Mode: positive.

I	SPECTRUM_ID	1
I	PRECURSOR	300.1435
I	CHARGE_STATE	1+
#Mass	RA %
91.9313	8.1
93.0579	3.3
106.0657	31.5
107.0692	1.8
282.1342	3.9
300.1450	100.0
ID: Losses from the precursor: H2O to 282.1342. Candidate ion formulas, none certain: C14H22NO6+ 0.81. The first would be C14H21NO6 as [M+H]+. If C14H22NO6+: peaks explained: 282.1342 C14H20NO5+, 106.0657 C7H8N+. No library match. tR 892 s.

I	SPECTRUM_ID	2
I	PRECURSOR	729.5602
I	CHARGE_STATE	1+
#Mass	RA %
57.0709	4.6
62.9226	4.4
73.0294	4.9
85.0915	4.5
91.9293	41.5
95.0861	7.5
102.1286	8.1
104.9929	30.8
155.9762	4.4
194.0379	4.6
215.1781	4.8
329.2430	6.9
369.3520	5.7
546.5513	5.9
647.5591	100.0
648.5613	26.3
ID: Fragments with one fitting formula: 102.1286 C6H16N+, 95.0861 C7H11+. No confident formula. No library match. tR 892 s.

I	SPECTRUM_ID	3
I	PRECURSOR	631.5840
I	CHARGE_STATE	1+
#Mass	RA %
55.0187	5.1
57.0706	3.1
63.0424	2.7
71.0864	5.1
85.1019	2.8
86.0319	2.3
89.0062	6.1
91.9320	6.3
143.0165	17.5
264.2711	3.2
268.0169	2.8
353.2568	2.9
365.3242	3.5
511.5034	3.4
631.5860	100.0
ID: Fragments with one fitting formula: 85.1019 C6H13+, 71.0864 C5H11+, 57.0706 C4H9+, 55.0187 C3H3O+. No confident formula. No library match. tR 892 s.

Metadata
Organism: Homo sapiens
Instrument: Q-Exactive
Preparation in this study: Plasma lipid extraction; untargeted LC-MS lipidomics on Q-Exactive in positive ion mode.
Material: plasma
Clinical group: normal control
Method: positive mode LC-MS, Q-Exactive
Data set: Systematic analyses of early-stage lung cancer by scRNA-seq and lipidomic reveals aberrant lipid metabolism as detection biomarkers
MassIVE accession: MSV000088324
